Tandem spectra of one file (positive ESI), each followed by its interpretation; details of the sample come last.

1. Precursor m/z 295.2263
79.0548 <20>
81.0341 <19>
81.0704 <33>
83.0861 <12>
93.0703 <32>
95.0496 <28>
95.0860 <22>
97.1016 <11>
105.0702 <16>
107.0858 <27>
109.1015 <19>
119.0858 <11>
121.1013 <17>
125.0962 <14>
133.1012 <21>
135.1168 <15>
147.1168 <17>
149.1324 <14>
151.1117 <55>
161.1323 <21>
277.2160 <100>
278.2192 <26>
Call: Tentatively the lipid FA 18:3;O (C18H30O3, [M+H]+). Retention 322 s.
Peak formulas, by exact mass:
277.2160 C18H29O2+ loss of H2O
161.1323 C12H17+
151.1117 C10H15O+
149.1324 C11H17+
147.1168 C11H15+
135.1168 C10H15+
133.1012 C10H13+
125.0962 C8H13O+
121.1013 C9H13+
119.0858 C9H11+
109.1015 C8H13+
107.0858 C8H11+
105.0702 C8H9+
97.1016 C7H13+
95.0860 C7H11+
95.0496 C6H7O+
93.0703 C7H9+
83.0861 C6H11+
81.0704 C6H9+
81.0341 C5H5O+
79.0548 C6H7+

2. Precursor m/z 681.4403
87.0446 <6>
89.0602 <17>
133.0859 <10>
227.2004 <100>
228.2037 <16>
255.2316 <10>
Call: Low-mass fragments fit 133.0859 C6H13O3+, 89.0602 C4H9O2+, 87.0446 C4H7O2+. Commonly read as 89.0602 (polyethylene glycol unit), though other structures fit. Tentative formulas, best first: C34H65O13+ (86% of fragment height). Retention 322 s.

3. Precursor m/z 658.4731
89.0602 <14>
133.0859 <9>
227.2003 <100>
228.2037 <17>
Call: [M+NH4]+ of C32H64O12; probably CCCCCCCCCCCC(=O)OCCOCCOCCOCCOCCOCCOCCOCCOCCOCCO or a near isomer. Retention 322 s.
Chance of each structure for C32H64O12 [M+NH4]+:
CCCCCCCCCCCC(=O)OCCOCCOCCOCCOCCOCCOCCOCCOCCOCCO, p=0.75
other, p=0.25
Peak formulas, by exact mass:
227.2003 C14H27O2+
133.0859 C6H13O3+
89.0602 C4H9O2+

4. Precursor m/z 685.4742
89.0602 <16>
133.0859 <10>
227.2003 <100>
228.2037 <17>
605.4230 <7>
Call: [M+H]+ of C34H68O13; probably CCCCCCCCCCCC(=O)OCCOCCOCCOCCOCCOCCOCCOCCOCCOCCOCCO or a near isomer. Retention 322 s.
Chance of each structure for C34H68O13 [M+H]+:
CCCCCCCCCCCC(=O)OCCOCCOCCOCCOCCOCCOCCOCCOCCOCCOCCO, p=0.74
other, p=0.26
Peak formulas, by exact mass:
227.2003 C14H27O2+
133.0859 C6H13O3+
89.0602 C4H9O2+

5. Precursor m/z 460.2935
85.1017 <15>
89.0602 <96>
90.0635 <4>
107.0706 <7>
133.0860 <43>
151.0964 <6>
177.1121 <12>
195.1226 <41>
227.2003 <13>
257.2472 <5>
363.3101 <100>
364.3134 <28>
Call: [M+NH4]+ of C20H42O8S; probably CCCCCCCCCCCCOCCOCCOCCOCCOS(=O)(=O)O or a near isomer. Retention 323 s.
Chance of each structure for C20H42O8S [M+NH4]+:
CCCCCCCCCCCCOCCOCCOCCOCCOS(=O)(=O)O, p=0.74
other, p=0.26
Peak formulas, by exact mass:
363.3101 C20H43O5+ loss of H3NO3S
257.2472 C16H33O2+
227.2003 C14H27O2+
195.1226 C8H19O5+
177.1121 C8H17O4+
151.0964 C6H15O4+
133.0860 C6H13O3+
107.0706 C4H11O3+
89.0602 C4H9O2+
85.1017 C6H13+

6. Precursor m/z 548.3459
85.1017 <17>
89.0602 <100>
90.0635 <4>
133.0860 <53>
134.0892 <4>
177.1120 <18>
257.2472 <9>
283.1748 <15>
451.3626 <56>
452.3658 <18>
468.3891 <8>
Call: [M+NH4]+ of C24H50O10S; a weak lead is CCCCCCCCCCCCOCCOCCOCCOCCOCCOCCOS(=O)(=O)O or something close to it. Retention 323 s.
Chance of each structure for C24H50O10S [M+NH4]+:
CCCCCCCCCCCCOCCOCCOCCOCCOCCOCCOS(=O)(=O)O, p=0.70
other, p=0.30
Peak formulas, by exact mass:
451.3626 C24H51O7+ loss of H3NO3S
283.1748 C12H27O7+
257.2472 C16H33O2+
177.1120 C8H17O4+
133.0860 C6H13O3+
89.0602 C4H9O2+
85.1017 C6H13+

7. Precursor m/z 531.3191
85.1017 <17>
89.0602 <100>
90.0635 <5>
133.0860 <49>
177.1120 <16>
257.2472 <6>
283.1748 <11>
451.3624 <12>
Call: [M+H]+ of C24H50O10S; a weak lead is CCCCCCCCCCCCOCCOCCOCCOCCOCCOCCOS(=O)(=O)O or something close to it. Retention 323 s.
Chance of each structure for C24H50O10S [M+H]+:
CCCCCCCCCCCCOCCOCCOCCOCCOCCOCCOS(=O)(=O)O, p=0.60
other, p=0.40
Peak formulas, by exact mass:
451.3624 C24H51O7+ loss of SO3
283.1748 C12H27O7+
257.2472 C16H33O2+
177.1120 C8H17O4+
133.0860 C6H13O3+
89.0602 C4H9O2+
85.1017 C6H13+

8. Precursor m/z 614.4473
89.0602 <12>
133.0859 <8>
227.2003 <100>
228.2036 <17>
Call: [M+NH4]+ of C30H60O11; a weak lead is CCCCCCCCCCCC(=O)OCCOCCOCCOCCOCCOCCOCCOCCOCCO or something close to it. Retention 323 s.
Chance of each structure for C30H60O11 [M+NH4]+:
CCCCCCCCCCCC(=O)OCCOCCOCCOCCOCCOCCOCCOCCOCCO, p=0.61
other, p=0.39
Peak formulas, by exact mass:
227.2003 C14H27O2+
133.0859 C6H13O3+
89.0602 C4H9O2+

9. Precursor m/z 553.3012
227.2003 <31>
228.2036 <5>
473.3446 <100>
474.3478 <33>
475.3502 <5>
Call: [M+Na]+ of C24H50O10S; a weak lead is CCCCCCCCCCCCOCCOCCOCCOCCOCCOCCOS(=O)(=O)O or something close to it. Retention 323 s.
Chance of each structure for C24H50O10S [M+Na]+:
CCCCCCCCCCCCOCCOCCOCCOCCOCCOCCOS(=O)(=O)O, p=0.68
other, p=0.32
Peak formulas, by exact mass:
473.3446 C24H50NaO7+ loss of SO3
227.2003 C14H27O2+

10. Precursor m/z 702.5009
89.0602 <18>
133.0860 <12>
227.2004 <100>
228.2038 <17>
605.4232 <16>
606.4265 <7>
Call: [M+NH4]+ of C34H68O13; probably CCCCCCCCCCCC(=O)OCCOCCOCCOCCOCCOCCOCCOCCOCCOCCOCCO or a near isomer. Likely class: Fatty Acyls. Retention 324 s.
Chance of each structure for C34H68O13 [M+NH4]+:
CCCCCCCCCCCC(=O)OCCOCCOCCOCCOCCOCCOCCOCCOCCOCCOCCO, p=0.74
other, p=0.26
Peak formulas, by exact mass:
227.2004 C14H27O2+
133.0860 C6H13O3+
89.0602 C4H9O2+

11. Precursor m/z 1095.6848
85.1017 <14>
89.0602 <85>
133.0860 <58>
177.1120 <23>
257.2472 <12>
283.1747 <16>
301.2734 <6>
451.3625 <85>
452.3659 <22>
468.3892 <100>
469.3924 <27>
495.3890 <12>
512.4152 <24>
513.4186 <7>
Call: Low-mass fragments fit 133.0860 C6H13O3+, 89.0602 C4H9O2+, 85.1017 C6H13+. Commonly read as 133.0860 (polyethylene glycol unit), 89.0602 (polyethylene glycol unit), though other structures fit. Retention 324 s.

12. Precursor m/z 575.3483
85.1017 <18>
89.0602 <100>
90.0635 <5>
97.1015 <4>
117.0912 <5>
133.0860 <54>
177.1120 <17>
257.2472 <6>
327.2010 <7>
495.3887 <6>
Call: [M+H]+ of C26H54O11S; a weak lead is CCCCCCCCCCCCOCCOCCOCCOCCOCCOCCOCCOS(=O)(=O)O or something close to it. Likely class: Organic sulfuric acids and derivatives. Retention 324 s.
Chance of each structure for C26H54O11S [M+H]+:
CCCCCCCCCCCCOCCOCCOCCOCCOCCOCCOCCOS(=O)(=O)O, p=0.60
other, p=0.40
Peak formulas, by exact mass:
495.3887 C26H55O8+ loss of SO3
327.2010 C14H31O8+
257.2472 C16H33O2+
177.1120 C8H17O4+
133.0860 C6H13O3+
117.0912 C6H13O2+
97.1015 C7H13+
89.0602 C4H9O2+
85.1017 C6H13+

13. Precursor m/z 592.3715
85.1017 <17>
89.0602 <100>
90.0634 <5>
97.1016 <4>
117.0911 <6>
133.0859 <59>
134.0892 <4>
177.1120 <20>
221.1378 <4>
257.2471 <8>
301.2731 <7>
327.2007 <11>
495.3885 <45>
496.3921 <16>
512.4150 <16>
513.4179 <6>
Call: [M+NH4]+ of C26H54O11S; a weak lead is CCCCCCCCCCCCOCCOCCOCCOCCOCCOCCOCCOS(=O)(=O)O or something close to it. Retention 325 s.
Chance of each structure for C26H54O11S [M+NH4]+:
CCCCCCCCCCCCOCCOCCOCCOCCOCCOCCOCCOS(=O)(=O)O, p=0.57
other, p=0.43
Peak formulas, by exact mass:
495.3885 C26H55O8+ loss of H3NO3S
327.2007 C14H31O8+
301.2731 C18H37O3+
257.2471 C16H33O2+
221.1378 C10H21O5+
177.1120 C8H17O4+
133.0859 C6H13O3+
117.0911 C6H13O2+
97.1016 C7H13+
89.0602 C4H9O2+
85.1017 C6H13+

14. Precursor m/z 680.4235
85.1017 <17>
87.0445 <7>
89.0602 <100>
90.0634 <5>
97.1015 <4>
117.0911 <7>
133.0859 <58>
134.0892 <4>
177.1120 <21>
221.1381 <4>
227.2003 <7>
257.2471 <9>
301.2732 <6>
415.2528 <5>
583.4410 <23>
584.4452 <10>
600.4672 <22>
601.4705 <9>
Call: [M+NH4]+ of C30H62O13S; a weak lead is CCCCCCCCCCCCOCCOCCOCCOCCOCCOCCOCCOCCOCCOS(=O)(=O)O or something close to it. Retention 325 s.
Chance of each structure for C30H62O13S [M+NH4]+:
CCCCCCCCCCCCOCCOCCOCCOCCOCCOCCOCCOCCOCCOS(=O)(=O)O, p=0.53
other, p=0.47
Peak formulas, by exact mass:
583.4410 C30H63O10+ loss of H3NO3S
415.2528 C18H39O10+
301.2732 C18H37O3+
257.2471 C16H33O2+
227.2003 C14H27O2+
221.1381 C10H21O5+
177.1120 C8H17O4+
133.0859 C6H13O3+
117.0911 C6H13O2+
97.1015 C7H13+
89.0602 C4H9O2+
87.0445 C4H7O2+
85.1017 C6H13+

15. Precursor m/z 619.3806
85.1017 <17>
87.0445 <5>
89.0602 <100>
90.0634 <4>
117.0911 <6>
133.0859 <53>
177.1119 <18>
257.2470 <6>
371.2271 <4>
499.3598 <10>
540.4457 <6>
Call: Low-mass fragments fit 117.0911 C6H13O2+, 89.0602 C4H9O2+, 87.0445 C4H7O2+, 85.1017 C6H13+. Commonly read as 89.0602 (polyethylene glycol unit), though other structures fit. Retention 325 s.

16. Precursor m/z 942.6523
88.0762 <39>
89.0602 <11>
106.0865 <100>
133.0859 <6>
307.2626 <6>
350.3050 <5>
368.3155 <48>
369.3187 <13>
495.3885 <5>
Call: Low-mass fragments fit 106.0865 C4H12NO2+, 89.0602 C4H9O2+, 88.0762 C4H10NO+. Retention 326 s.

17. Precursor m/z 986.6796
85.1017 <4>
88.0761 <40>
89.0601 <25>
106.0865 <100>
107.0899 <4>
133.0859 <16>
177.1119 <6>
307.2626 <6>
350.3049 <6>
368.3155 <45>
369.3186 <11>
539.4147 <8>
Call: Low-mass fragments fit 106.0865 C4H12NO2+, 89.0601 C4H9O2+, 88.0761 C4H10NO+. Commonly read as 89.0601 (polyethylene glycol unit), though other structures fit. Retention 326 s.

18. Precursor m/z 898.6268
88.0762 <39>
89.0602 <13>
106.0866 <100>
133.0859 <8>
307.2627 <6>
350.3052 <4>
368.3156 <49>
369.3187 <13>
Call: Low-mass fragments fit 133.0859 C6H13O3+, 106.0866 C4H12NO2+, 89.0602 C4H9O2+, 88.0762 C4H10NO+. Retention 326 s.

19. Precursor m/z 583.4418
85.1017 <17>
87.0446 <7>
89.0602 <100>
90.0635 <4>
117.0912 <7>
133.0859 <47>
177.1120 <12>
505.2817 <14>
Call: [M+H]+ of C30H62O10; probably Polidocanol, CCCCCCCCCCCCOCCOCCOCCOCCOCCOCCOCCOCCOCCO or a near isomer. Retention 327 s.
Chance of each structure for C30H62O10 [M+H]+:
Polidocanol, CCCCCCCCCCCCOCCOCCOCCOCCOCCOCCOCCOCCOCCO, p=0.83
other, p=0.17
Peak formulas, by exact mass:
177.1120 C8H17O4+
133.0859 C6H13O3+
117.0912 C6H13O2+
89.0602 C4H9O2+
87.0446 C4H7O2+
85.1017 C6H13+

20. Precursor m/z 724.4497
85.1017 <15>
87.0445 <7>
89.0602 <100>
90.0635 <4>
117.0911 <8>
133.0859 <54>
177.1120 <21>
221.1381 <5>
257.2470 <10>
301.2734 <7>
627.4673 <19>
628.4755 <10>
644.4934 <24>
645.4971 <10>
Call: [M+NH4]+ of C32H66O14S; a weak lead is CCCCCCCCCCCCOCCOCCOCCOCCOCCOCCOCCOCCOCCOCCOS(=O)(=O)O or something close to it. Retention 327 s.
Chance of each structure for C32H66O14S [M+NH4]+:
CCCCCCCCCCCCOCCOCCOCCOCCOCCOCCOCCOCCOCCOCCOS(=O)(=O)O, p=0.66
other, p=0.34
Peak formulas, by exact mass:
627.4673 C32H67O11+ loss of H3NO3S
301.2734 C18H37O3+
257.2470 C16H33O2+
221.1381 C10H21O5+
177.1120 C8H17O4+
133.0859 C6H13O3+
117.0911 C6H13O2+
89.0602 C4H9O2+
87.0445 C4H7O2+
85.1017 C6H13+

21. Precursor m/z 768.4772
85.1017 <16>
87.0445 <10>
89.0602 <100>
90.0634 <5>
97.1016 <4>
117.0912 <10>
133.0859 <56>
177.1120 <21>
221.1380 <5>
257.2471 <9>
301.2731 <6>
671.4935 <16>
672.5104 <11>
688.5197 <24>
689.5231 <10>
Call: Likely formula C34H70O15S ([M+NH4]+, ion C34H74NO15S+). Retention 327 s.
Chance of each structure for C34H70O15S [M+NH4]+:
CCCCCCCCCCCCOCCOCCOCCOCCOCCOCCOCCOCCOCCOCCOCCOS(=O)(=O)O, p=0.47
other, p=0.53
Peak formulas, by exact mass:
671.4935 C34H71O12+ loss of H3NO3S
301.2731 C18H37O3+
257.2471 C16H33O2+
221.1380 C10H21O5+
177.1120 C8H17O4+
133.0859 C6H13O3+
117.0912 C6H13O2+
97.1016 C7H13+
89.0602 C4H9O2+
87.0445 C4H7O2+
85.1017 C6H13+

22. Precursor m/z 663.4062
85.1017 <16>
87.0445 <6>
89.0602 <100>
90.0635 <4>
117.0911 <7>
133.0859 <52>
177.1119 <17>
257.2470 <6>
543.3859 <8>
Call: Low-mass fragments fit 117.0911 C6H13O2+, 89.0602 C4H9O2+, 87.0445 C4H7O2+, 85.1017 C6H13+. Commonly read as 89.0602 (polyethylene glycol unit), though other structures fit. Tentative formulas, best first: C32H59N2O12+ (82% of fragment height). Retention 327 s.

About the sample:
Listed for the study as a whole: Homo sapiens, environmental samples
Instrument: Orbitrap (Q-Exactive)
Preparation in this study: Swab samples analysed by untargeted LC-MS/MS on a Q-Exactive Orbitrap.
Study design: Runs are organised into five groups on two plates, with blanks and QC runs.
Run details: material: swab
